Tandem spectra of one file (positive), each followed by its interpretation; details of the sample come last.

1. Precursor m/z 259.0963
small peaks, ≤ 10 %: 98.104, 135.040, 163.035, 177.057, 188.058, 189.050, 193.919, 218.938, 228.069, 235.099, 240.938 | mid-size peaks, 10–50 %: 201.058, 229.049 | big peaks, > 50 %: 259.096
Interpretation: Tentative composition C15H15O4+. Retention time: 10.9 min.

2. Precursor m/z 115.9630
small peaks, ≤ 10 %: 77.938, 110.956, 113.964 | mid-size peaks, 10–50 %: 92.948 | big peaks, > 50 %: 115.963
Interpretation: Likely inorganic or metal-containing ion. Retention time: 11.1 min.

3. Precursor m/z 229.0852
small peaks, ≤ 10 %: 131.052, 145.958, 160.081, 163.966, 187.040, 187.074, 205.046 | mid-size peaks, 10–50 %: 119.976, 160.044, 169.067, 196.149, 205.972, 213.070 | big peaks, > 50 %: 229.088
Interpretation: Composition C14H13O3+; not identified further. A better scan would help confirm this. Retention time: 11.1 min.

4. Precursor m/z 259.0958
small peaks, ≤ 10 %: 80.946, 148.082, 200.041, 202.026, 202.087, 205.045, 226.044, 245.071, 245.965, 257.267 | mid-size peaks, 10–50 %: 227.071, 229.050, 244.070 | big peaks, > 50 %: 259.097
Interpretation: Tentative composition C15H15O4+. Retention time: 11.1 min.

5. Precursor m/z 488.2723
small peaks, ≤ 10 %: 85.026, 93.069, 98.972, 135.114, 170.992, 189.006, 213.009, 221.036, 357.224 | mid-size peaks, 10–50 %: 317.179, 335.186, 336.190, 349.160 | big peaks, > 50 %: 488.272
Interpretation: No confident match or formula. Retention time: 11.2 min.

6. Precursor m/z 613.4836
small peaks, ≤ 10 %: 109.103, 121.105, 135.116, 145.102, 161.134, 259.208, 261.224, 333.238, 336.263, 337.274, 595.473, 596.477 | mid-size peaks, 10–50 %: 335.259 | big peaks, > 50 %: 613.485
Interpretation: C39H65O5+; most likely C39H64O5 as [M+H]+. No structure assigned. Class: Glycerolipids. A better scan would help confirm this. Retention time: 11.2 min.
Fragment ions: 135.116: C10H15+; 145.102: C11H13+; 259.208: C18H27O+; 335.259: C21H35O3+; 337.274: C21H37O3+; 595.473: C39H63O4+ (loss of H2O); 613.485: precursor

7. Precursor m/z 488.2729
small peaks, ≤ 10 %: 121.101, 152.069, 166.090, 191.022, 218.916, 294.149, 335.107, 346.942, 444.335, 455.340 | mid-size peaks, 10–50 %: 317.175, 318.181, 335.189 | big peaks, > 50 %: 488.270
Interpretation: Small ions: 121.101 C9H13+. Retention time: 11.2 min.

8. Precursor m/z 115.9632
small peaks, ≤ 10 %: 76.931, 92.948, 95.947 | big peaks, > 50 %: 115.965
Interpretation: Likely inorganic or metal-containing ion. A better scan would help confirm this. Retention time: 11.3 min.

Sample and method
Sample origin: Citrus sinensis
Mass spectrometer: maXis 4G
Preparation in this study: Plant tissue extracted with ethanol; LC-MS on a Bruker maXis 4G QTOF, samples run in plates.
Material: Leaf
Strain: Valencia
Health: Sick
Genotype: rootstock: Swingle
Hlb disease rating: 4
Study: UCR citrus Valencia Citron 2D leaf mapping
